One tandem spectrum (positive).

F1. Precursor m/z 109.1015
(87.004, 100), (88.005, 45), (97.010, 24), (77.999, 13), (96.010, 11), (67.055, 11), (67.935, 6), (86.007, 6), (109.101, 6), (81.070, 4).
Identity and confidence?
The ion is C8H13+. A better scan would help confirm this. Some main peaks are unassigned, so the spectrum may be mixed. RT 0.2 min.

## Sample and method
Instrument: Q Exactive Plus
Method: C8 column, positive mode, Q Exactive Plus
Run type: pooled QC
Project: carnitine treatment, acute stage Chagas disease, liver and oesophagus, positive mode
